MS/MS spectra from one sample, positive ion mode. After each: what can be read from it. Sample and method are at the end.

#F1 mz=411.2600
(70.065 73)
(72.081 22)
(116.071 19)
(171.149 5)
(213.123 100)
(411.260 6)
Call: [M+H]+ of C20H34N4O5; probably CC(C)C(N)C(=O)NC(C(=O)N1CCCC1C(=O)N1CCCC1C(=O)O)C(C)C or a near isomer. (p = 0.75). Retention time: 94 s.
Annotated peaks: 70.065 C4H8N+ | 72.081 C4H10N+ | 116.071 C5H10NO2+ | 171.149 C9H19N2O+ | 213.123 C10H17N2O3+ (loss of C10H18N2O2) | 411.260 precursor
Structure candidates for C20H34N4O5 [M+H]+, most likely first: 0.75 CC(C)C(N)C(=O)NC(C(=O)N1CCCC1C(=O)N1CCCC1C(=O)O)C(C)C | 0.25 something else

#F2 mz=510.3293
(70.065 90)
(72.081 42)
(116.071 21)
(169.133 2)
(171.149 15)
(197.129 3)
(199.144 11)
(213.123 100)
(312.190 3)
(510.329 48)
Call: [M+H]+ of C25H43N5O6; probably CC(C)C(N)C(=O)NC(C(=O)NC(C(=O)N1CCCC1C(=O)N1CCCC1C(=O)O)C(C)C)C(C)C or a near isomer. (p = 0.80). Retention time: 219 s.
Annotated peaks: 70.065 C4H8N+ | 72.081 C4H10N+ | 116.071 C5H10NO2+ | 171.149 C9H19N2O+ | 199.144 C10H19N2O2+ | 213.123 C10H17N2O3+ | 510.329 precursor
Structure candidates for C25H43N5O6 [M+H]+, most likely first: 0.80 CC(C)C(N)C(=O)NC(C(=O)NC(C(=O)N1CCCC1C(=O)N1CCCC1C(=O)O)C(C)C)C(C)C | 0.20 something else

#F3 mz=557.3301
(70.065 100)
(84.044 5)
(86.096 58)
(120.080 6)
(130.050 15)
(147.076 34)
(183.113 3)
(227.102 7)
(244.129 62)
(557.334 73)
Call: Fragments with one fitting formula: 147.076 C5H11N2O3+, 130.050 C5H8NO3+, 120.080 C8H10N+, 86.096 C5H12N+, 84.044 C4H6NO+, 70.065 C4H8N+. Often a marker: 86.096 (leucine or isoleucine immonium), 70.065 (proline immonium); isomers are possible. Ranked ion formulas (unconfirmed): C25H45N6O8+ 0.31. Retention time: 238 s.

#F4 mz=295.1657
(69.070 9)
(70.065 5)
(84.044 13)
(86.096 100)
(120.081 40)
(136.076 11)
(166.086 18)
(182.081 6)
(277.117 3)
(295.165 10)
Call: Likely formula C15H22N2O4 ([M+H]+, ion C15H23N2O4+). (p = 0.97). Retention time: 188 s.
Annotated peaks: 69.070 C5H9+ | 70.065 C4H8N+ | 84.044 C4H6NO+ | 86.096 C5H12N+ | 120.081 C8H10N+ (loss of C7H13NO4) | 136.076 C8H10NO+ (loss of C7H13NO3) | 166.086 C9H12NO2+ (loss of C6H11NO2) | 182.081 C9H12NO3+ (loss of C6H11NO) | 295.165 precursor
Structure candidates for C15H22N2O4 [M+H]+, most likely first: 0.19 H-Leu-Tyr-OH, CC(C)CC(N)C(=O)NC(Cc1ccc(O)cc1)C(=O)O | 0.06 Ile-Tyr, CCC(C)C(N)C(=O)NC(Cc1ccc(O)cc1)C(=O)O | 0.75 something else

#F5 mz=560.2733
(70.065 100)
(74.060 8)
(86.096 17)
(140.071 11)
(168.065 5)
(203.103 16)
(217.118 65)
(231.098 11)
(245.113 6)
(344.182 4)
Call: Best ion formula, uncertain: C27H38N5O8+. (p = 0.58). Retention time: 218 s.
Annotated peaks: 70.065 C4H8N+ | 74.060 C3H8NO+ | 86.096 C5H12N+ | 140.071 C7H10NO2+ | 168.065 C8H10NO3+ | 203.103 C8H15N2O4+ | 217.118 C9H17N2O4+ | 231.098 C9H15N2O5+ | 245.113 C10H17N2O5+

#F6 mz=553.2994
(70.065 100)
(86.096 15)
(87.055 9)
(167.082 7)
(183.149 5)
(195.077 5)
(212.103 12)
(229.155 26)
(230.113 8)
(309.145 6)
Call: Likely formula C25H40N6O8 ([M+H]+, ion C25H41N6O8+). (p = 0.76). Retention time: 244 s.
Annotated peaks: 70.065 C4H8N+ | 86.096 C5H12N+ | 87.055 C3H7N2O+ | 167.082 C8H11N2O2+ | 183.149 C10H19N2O+ | 195.077 C9H11N2O3+ | 212.103 C9H14N3O3+ | 229.155 C11H21N2O3+ | 230.113 C9H16N3O4+ | 309.145 C15H21N2O5+

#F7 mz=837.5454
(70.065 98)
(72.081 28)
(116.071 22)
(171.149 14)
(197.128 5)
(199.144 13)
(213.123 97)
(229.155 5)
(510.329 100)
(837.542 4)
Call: Fragments with one fitting formula: 171.149 C9H19N2O+, 116.071 C5H10NO2+, 72.081 C4H10N+, 70.065 C4H8N+. Often a marker: 70.065 (proline immonium); isomers are possible. Retention time: 232 s.

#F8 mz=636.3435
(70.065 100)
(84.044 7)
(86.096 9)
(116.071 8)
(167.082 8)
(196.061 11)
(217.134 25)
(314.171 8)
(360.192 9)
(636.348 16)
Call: Likely formula C30H46N6O9 ([M+H]+, ion C30H47N6O9+). The selected precursor is its M+1 isotope peak. (p = 0.71). Retention time: 243 s.

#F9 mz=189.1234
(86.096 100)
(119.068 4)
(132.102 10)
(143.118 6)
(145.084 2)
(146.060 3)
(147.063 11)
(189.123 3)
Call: Tentatively Gly-Ile, CCC(C)C(NC(=O)CN)C(=O)O or a related isomer (C8H16N2O3, [M+H]+). (p = 0.57). Retention time: 84 s.
Annotated peaks: 86.096 C5H12N+ (loss of C3H5NO3) | 132.102 C6H14NO2+ (loss of C2H3NO) | 143.118 C7H15N2O+ (loss of CH2O2) | 189.123 precursor
Structure candidates for C8H16N2O3 [M+H]+, most likely first: 0.30 Gly-Leu, CC(C)CC(NC(=O)CN)C(=O)O | 0.11 Gly-Ile, CCC(C)C(NC(=O)CN)C(=O)O | 0.59 something else

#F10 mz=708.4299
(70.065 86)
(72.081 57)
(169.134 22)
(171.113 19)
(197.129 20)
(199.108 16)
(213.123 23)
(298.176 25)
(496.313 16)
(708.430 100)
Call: Tentatively CC(C)C(NC(=O)C(NC(=O)C1CCCN1C(=O)C(N)C(C)O)C(C)C)C(=O)NC(C(=O)N1CCCC1C(=O)N1CCCC1C(=O)O)C(C)C or a related isomer (C34H57N7O9, [M+H]+). (p = 0.54). Retention time: 247 s.
Annotated peaks: 70.065 C4H8N+ | 72.081 C4H10N+ | 169.134 C9H17N2O+ | 171.113 C8H15N2O2+ | 197.129 C10H17N2O2+ | 199.108 C9H15N2O3+ | 213.123 C10H17N2O3+ | 298.176 C14H24N3O4+ | 496.313 C24H42N5O6+ | 708.430 precursor
Structure candidates for C34H57N7O9 [M+H]+, most likely first: 0.54 CC(C)C(NC(=O)C(NC(=O)C1CCCN1C(=O)C(N)C(C)O)C(C)C)C(=O)NC(C(=O)N1CCCC1C(=O)N1CCCC1C(=O)O)C(C)C | 0.46 something else

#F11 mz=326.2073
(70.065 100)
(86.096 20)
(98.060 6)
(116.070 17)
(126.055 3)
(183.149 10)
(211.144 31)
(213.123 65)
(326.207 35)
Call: Tentatively Ile-Pro-Pro, CCC(C)C(N)C(=O)N1CCCC1C(=O)N1CCCC1C(=O)O or a related isomer (C16H27N3O4, [M+H]+). Class: Polypeptides. (p = 0.57). Retention time: 110 s.
Annotated peaks: 70.065 C4H8N+ | 86.096 C5H12N+ | 98.060 C5H8NO+ | 116.070 C5H10NO2+ | 183.149 C10H19N2O+ (loss of C6H9NO3) | 211.144 C11H19N2O2+ (loss of C5H9NO2) | 213.123 C10H17N2O3+ (loss of C6H11NO) | 326.207 precursor
Structure candidates for C16H27N3O4 [M+H]+, most likely first: 0.57 Ile-Pro-Pro, CCC(C)C(N)C(=O)N1CCCC1C(=O)N1CCCC1C(=O)O | 0.13 Leu-Pro-Pro, CC(C)CC(N)C(=O)N1CCCC1C(=O)N1CCCC1C(=O)O | 0.30 something else

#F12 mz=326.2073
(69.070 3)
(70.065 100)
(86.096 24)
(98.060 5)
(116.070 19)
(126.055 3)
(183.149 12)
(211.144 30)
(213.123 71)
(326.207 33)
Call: Tentatively Ile-Pro-Pro, CCC(C)C(N)C(=O)N1CCCC1C(=O)N1CCCC1C(=O)O or a related isomer (C16H27N3O4, [M+H]+). Class: Polypeptides. (p = 0.57). Retention time: 84 s.
Annotated peaks: 70.065 C4H8N+ | 86.096 C5H12N+ | 98.060 C5H8NO+ | 116.070 C5H10NO2+ | 183.149 C10H19N2O+ (loss of C6H9NO3) | 211.144 C11H19N2O2+ (loss of C5H9NO2) | 213.123 C10H17N2O3+ (loss of C6H11NO) | 326.207 precursor
Structure candidates for C16H27N3O4 [M+H]+, most likely first: 0.57 Ile-Pro-Pro, CCC(C)C(N)C(=O)N1CCCC1C(=O)N1CCCC1C(=O)O | 0.13 Leu-Pro-Pro, CC(C)CC(N)C(=O)N1CCCC1C(=O)N1CCCC1C(=O)O | 0.30 something else

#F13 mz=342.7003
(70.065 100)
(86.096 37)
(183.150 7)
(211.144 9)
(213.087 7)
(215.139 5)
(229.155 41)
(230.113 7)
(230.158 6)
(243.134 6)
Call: Fragments with one fitting formula: 86.096 C5H12N+, 70.065 C4H8N+. Often a marker: 86.096 (leucine or isoleucine immonium), 70.065 (proline immonium); isomers are possible. Retention time: 247 s.

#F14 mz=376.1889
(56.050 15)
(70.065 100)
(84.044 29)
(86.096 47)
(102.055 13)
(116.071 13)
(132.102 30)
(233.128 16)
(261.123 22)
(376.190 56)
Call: Fragments with one fitting formula: 132.102 C6H14NO2+, 116.071 C5H10NO2+, 102.055 C4H8NO2+, 86.096 C5H12N+, 84.044 C4H6NO+, 70.065 C4H8N+, 56.050 C3H6N+. Often a marker: 86.096 (leucine or isoleucine immonium), 84.044 (glutamate or glutamine fragment), 70.065 (proline immonium); isomers are possible. Retention time: 107 s.

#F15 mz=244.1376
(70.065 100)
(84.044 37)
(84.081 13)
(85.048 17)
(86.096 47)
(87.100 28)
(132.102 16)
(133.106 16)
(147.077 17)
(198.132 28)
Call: Likely formula C11H18N2O4 ([M+H]+, ion C11H19N2O4+). The selected precursor is its M+1 isotope peak. (p = 0.74). Retention time: 162 s.

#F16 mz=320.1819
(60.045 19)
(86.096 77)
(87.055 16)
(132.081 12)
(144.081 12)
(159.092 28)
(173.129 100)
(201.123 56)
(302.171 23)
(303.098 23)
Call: Likely formula C13H25N3O6 ([M+H]+, ion C13H26N3O6+). Class: Polypeptides. (p = 0.96). Retention time: 144 s.
Annotated peaks: 60.045 C2H6NO+ | 86.096 C5H12N+ | 87.055 C3H7N2O+ | 132.081 C9H10N+ (loss of C4H16N2O6) | 144.081 C10H10N+ (loss of C3H16N2O6) | 159.092 C10H11N2+ (loss of C3H15NO6) | 173.129 C8H17N2O2+ (loss of C5H9NO4) | 201.123 C9H17N2O3+ (loss of C4H9NO3) | 302.171 C13H24N3O5+ (loss of H2O)
Structure candidates for C13H25N3O6 [M+H]+, most likely first: 0.30 Ser-Ile-Thr, CCC(C)C(NC(=O)C(N)CO)C(=O)NC(C(=O)O)C(C)O | 0.07 Ser-Leu-Thr, CC(C)CC(NC(=O)C(N)CO)C(=O)NC(C(=O)O)C(C)O | 0.63 something else

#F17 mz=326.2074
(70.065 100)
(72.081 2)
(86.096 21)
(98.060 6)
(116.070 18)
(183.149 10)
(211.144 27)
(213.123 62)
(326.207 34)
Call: Tentatively Ile-Pro-Pro, CCC(C)C(N)C(=O)N1CCCC1C(=O)N1CCCC1C(=O)O or a related isomer (C16H27N3O4, [M+H]+). (p = 0.57). Retention time: 136 s.
Annotated peaks: 70.065 C4H8N+ | 86.096 C5H12N+ | 98.060 C5H8NO+ | 116.070 C5H10NO2+ | 183.149 C10H19N2O+ (loss of C6H9NO3) | 211.144 C11H19N2O2+ (loss of C5H9NO2) | 213.123 C10H17N2O3+ (loss of C6H11NO) | 326.207 precursor
Structure candidates for C16H27N3O4 [M+H]+, most likely first: 0.57 Ile-Pro-Pro, CCC(C)C(N)C(=O)N1CCCC1C(=O)N1CCCC1C(=O)O | 0.13 Leu-Pro-Pro, CC(C)CC(N)C(=O)N1CCCC1C(=O)N1CCCC1C(=O)O | 0.30 something else

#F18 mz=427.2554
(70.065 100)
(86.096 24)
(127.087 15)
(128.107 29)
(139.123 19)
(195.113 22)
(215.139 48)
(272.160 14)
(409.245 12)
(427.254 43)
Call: Likely formula C20H34N4O6 ([M+H]+, ion C20H35N4O6+). (p = 0.89). Retention time: 243 s.
Annotated peaks: 70.065 C4H8N+ | 86.096 C5H12N+ | 127.087 C6H11N2O+ | 128.107 C7H14NO+ | 139.123 C8H15N2+ | 195.113 C10H15N2O2+ | 215.139 C10H19N2O3+ | 272.160 C12H22N3O4+ (loss of C8H13NO2) | 409.245 C20H33N4O5+ (loss of H2O) | 427.254 precursor
Structure candidates for C20H34N4O6 [M+H]+, most likely first: 0.12 CC(=O)NC(CC(C)C)C(=O)NCC(=O)N1CCCC1C(=O)NC(C(=O)O)C(C)C (in silico) | 0.88 something else

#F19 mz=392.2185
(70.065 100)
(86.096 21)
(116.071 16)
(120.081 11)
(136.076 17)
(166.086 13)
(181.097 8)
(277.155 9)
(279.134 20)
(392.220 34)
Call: Tentatively Ile-Pro-Tyr, CCC(C)C(N)C(=O)N1CCCC1C(=O)NC(Cc1ccc(O)cc1)C(=O)O or a related isomer (C20H29N3O5, [M+H]+). (p = 0.52). Retention time: 222 s.
Annotated peaks: 70.065 C4H8N+ | 86.096 C5H12N+ | 116.071 C5H10NO2+ | 120.081 C8H10N+ | 136.076 C8H10NO+ | 166.086 C9H12NO2+ | 181.097 C9H13N2O2+ | 277.155 C15H21N2O3+ (loss of C5H9NO2) | 279.134 C14H19N2O4+ (loss of C6H11NO) | 392.220 precursor
Structure candidates for C20H29N3O5 [M+H]+, most likely first: 0.29 Ile-Pro-Tyr, CCC(C)C(N)C(=O)N1CCCC1C(=O)NC(Cc1ccc(O)cc1)C(=O)O | 0.15 Leu-Pro-Tyr, CC(C)CC(N)C(=O)N1CCCC1C(=O)NC(Cc1ccc(O)cc1)C(=O)O | 0.56 something else

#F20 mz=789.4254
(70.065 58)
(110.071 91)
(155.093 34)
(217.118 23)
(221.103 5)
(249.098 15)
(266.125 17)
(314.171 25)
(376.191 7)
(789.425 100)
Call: Best ion formula, uncertain: C36H57N10O10+. (p = 0.68). Retention time: 200 s.
Annotated peaks: 70.065 C4H8N+ | 110.071 C5H8N3+ | 155.093 C6H11N4O+ | 217.118 C9H17N2O4+ | 221.103 C10H13N4O2+ | 266.125 C11H16N5O3+ | 789.425 precursor
Structure candidates for C36H56N10O10 [M+H]+, most likely first: 0.08 CC(C)CC(NC(=O)C1CCCN1C(=O)C(CCC(N)=O)NC(=O)C(N)Cc1cnc[nH]1)C(=O)N1CCCC1C(=O)N1CCCC1C(=O)NC(C(=O)O)C(C)O (in silico) | 0.03 CCC(C)C(NC(=O)C1CCCN1C(=O)C(CCC(N)=O)NC(=O)C(N)Cc1cnc[nH]1)C(=O)N1CCCC1C(=O)N1CCCC1C(=O)NC(C(=O)O)C(C)O (in silico) | 0.89 something else

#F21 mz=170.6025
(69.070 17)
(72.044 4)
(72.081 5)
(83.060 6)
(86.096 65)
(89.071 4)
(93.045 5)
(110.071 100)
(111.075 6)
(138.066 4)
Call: Unassigned. Retention time: 69 s.

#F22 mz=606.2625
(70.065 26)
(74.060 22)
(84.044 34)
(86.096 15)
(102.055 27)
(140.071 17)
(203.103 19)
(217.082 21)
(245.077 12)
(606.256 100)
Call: Fragments with one fitting formula: 140.071 C7H10NO2+, 102.055 C4H8NO2+, 86.096 C5H12N+, 84.044 C4H6NO+, 74.060 C3H8NO+, 70.065 C4H8N+. Often a marker: 86.096 (leucine or isoleucine immonium), 84.044 (glutamate or glutamine fragment), 70.065 (proline immonium); isomers are possible. Retention time: 204 s.

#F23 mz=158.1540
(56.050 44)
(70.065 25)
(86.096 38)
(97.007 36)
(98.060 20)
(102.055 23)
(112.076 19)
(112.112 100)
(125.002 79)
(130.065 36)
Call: Best ion formula, uncertain: C9H20NO+. This scan alone may not settle the call. Retention time: 63 s.

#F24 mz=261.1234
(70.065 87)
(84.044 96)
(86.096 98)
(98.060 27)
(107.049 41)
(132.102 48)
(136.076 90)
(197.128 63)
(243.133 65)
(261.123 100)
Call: [M+H]+ of C14H16N2O3; probably cyclo(tyrosyl-prolyl), O=C1NC(Cc2ccc(O)cc2)C(=O)N2CCCC12 or a near isomer. Class: Carboxylic acids and derivatives. (p = 0.90). Retention time: 136 s.
Annotated peaks: 70.065 C4H8N+ (loss of C10H9NO3) | 84.044 C4H6NO+ (loss of C10H11NO2) | 86.096 C5H12N+ (loss of C9H5NO3) | 98.060 C5H8NO+ (loss of C9H9NO2) | 107.049 C7H7O+ (loss of C7H10N2O2) | 136.076 C8H10NO+ (loss of C6H7NO2) | 261.123 precursor
Structure candidates for C14H16N2O3 [M+H]+, most likely first: 0.90 cyclo(tyrosyl-prolyl), O=C1NC(Cc2ccc(O)cc2)C(=O)N2CCCC12 | 0.10 something else

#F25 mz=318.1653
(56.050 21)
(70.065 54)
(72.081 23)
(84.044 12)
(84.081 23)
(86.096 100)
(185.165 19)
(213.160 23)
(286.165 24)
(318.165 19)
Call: Likely formula C13H23N3O6 ([M+H]+, ion C13H24N3O6+). This scan alone may not settle the call. (p = 0.83). Retention time: 118 s.
Annotated peaks: 56.050 C3H6N+ | 70.065 C4H8N+ | 72.081 C4H10N+ | 84.044 C4H6NO+ | 84.081 C5H10N+ | 86.096 C5H12N+ | 185.165 C10H21N2O+ (loss of C3H3NO5) | 213.160 C11H21N2O2+ (loss of C2H3NO4) | 318.165 precursor

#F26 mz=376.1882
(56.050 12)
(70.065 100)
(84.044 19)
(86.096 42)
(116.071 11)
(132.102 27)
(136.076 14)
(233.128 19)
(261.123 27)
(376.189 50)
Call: Tentatively Pro-Tyr-Pro, O=C(NC(Cc1ccc(O)cc1)C(=O)N1CCCC1C(=O)O)C1CCCN1 or a related isomer (C19H25N3O5, [M+H]+). (p = 0.51). Retention time: 68 s.
Annotated peaks: 56.050 C3H6N+ | 70.065 C4H8N+ | 84.044 C4H6NO+ | 86.096 C5H12N+ | 116.071 C5H10NO2+ | 132.102 C6H14NO2+ | 136.076 C8H10NO+ | 233.128 C13H17N2O2+ (loss of C6H9NO3) | 261.123 C14H17N2O3+ (loss of C5H9NO2) | 376.189 precursor
Structure candidates for C19H25N3O5 [M+H]+, most likely first: 0.12 Pro-Tyr-Pro, O=C(NC(Cc1ccc(O)cc1)C(=O)N1CCCC1C(=O)O)C1CCCN1 | 0.88 something else

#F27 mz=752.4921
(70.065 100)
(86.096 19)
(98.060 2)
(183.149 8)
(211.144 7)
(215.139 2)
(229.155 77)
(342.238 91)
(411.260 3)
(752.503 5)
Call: Fragments with one fitting formula: 86.096 C5H12N+, 70.065 C4H8N+. Often a marker: 86.096 (leucine or isoleucine immonium), 70.065 (proline immonium); isomers are possible. Ranked ion formulas (unconfirmed): C36H70N3O13+ 0.21. Retention time: 243 s.

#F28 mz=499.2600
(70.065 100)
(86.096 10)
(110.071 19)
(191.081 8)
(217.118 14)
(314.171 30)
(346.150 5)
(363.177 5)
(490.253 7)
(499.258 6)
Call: Fragments with one fitting formula: 110.071 C5H8N3+, 86.096 C5H12N+, 70.065 C4H8N+. Often a marker: 110.071 (histidine immonium), 70.065 (proline immonium); isomers are possible. Retention time: 223 s.

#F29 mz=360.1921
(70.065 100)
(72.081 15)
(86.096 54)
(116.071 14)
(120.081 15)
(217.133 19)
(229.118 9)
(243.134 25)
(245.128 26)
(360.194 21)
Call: Tentatively Pro-Phe-Pro, O=C(NC(Cc1ccccc1)C(=O)N1CCCC1C(=O)O)C1CCCN1 or a related isomer (C19H25N3O4, [M+H]+). Class: Polypeptides. This scan alone may not settle the call. (p = 0.69). Retention time: 224 s.
Annotated peaks: 70.065 C4H8N+ | 72.081 C4H10N+ | 86.096 C5H12N+ | 116.071 C5H10NO2+ | 120.081 C8H10N+ | 217.133 C13H17N2O+ (loss of C6H9NO3) | 229.118 C10H17N2O4+ (loss of C9H9N) | 243.134 C11H19N2O4+ (loss of C8H7N) | 245.128 C14H17N2O2+ (loss of C5H9NO2) | 360.194 precursor
Structure candidates for C19H25N3O4 [M+H]+, most likely first: 0.69 Pro-Phe-Pro, O=C(NC(Cc1ccccc1)C(=O)N1CCCC1C(=O)O)C1CCCN1 | 0.04 Phe-Pro-Pro, NC(Cc1ccccc1)C(=O)N1CCCC1C(=O)N1CCCC1C(=O)O | 0.27 something else

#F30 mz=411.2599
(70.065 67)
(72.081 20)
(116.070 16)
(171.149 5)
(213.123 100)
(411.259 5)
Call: [M+H]+ of C20H34N4O5; probably CC(C)C(N)C(=O)NC(C(=O)N1CCCC1C(=O)N1CCCC1C(=O)O)C(C)C or a near isomer. (p = 0.76). Retention time: 67 s.
Annotated peaks: 70.065 C4H8N+ | 72.081 C4H10N+ | 116.070 C5H10NO2+ | 171.149 C9H19N2O+ | 213.123 C10H17N2O3+ (loss of C10H18N2O2) | 411.259 precursor
Structure candidates for C20H34N4O5 [M+H]+, most likely first: 0.76 CC(C)C(N)C(=O)NC(C(=O)N1CCCC1C(=O)N1CCCC1C(=O)O)C(C)C | 0.24 something else

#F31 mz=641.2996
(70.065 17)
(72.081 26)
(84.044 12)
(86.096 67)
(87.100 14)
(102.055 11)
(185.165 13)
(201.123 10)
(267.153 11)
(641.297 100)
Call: Best ion formula, uncertain: C25H47N5O12P+. The selected precursor is its M+1 isotope peak. (p = 0.71). Retention time: 234 s.

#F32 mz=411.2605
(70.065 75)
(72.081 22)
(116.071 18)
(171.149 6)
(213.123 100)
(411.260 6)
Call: [M+H]+ of C20H34N4O5; probably CC(C)C(N)C(=O)NC(C(=O)N1CCCC1C(=O)N1CCCC1C(=O)O)C(C)C or a near isomer. Class: Polypeptides. (p = 0.75). Retention time: 164 s.
Annotated peaks: 70.065 C4H8N+ | 72.081 C4H10N+ | 116.071 C5H10NO2+ | 171.149 C9H19N2O+ | 213.123 C10H17N2O3+ (loss of C10H18N2O2) | 411.260 precursor
Structure candidates for C20H34N4O5 [M+H]+, most likely first: 0.75 CC(C)C(N)C(=O)NC(C(=O)N1CCCC1C(=O)N1CCCC1C(=O)O)C(C)C | 0.25 something else

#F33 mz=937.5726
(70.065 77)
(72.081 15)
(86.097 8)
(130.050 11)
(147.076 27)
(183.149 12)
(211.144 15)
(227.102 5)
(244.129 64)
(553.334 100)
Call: Fragments with one fitting formula: 147.076 C5H11N2O3+, 130.050 C5H8NO3+, 86.097 C5H12N+, 72.081 C4H10N+, 70.065 C4H8N+. Often a marker: 70.065 (proline immonium); isomers are possible. Retention time: 230 s.

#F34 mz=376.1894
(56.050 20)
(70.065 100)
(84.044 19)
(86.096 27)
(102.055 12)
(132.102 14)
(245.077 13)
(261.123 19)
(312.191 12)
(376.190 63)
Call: Fragments with one fitting formula: 132.102 C6H14NO2+, 102.055 C4H8NO2+, 86.096 C5H12N+, 84.044 C4H6NO+, 70.065 C4H8N+, 56.050 C3H6N+. Often a marker: 86.096 (leucine or isoleucine immonium), 84.044 (glutamate or glutamine fragment), 70.065 (proline immonium); isomers are possible. Retention time: 146 s.

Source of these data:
Species: Pseudomonas aeruginosa
MS platform: Q Exactive
This injection: health: cystic fibrosis clinical isolate; medium: Lysogeny Broth (LB); extract: ethanol; material: culture; strain: isolate VVP3
Dataset: P aeruginosa specialized metabolome
Keywords: cystic fibrosis, pseudomonas
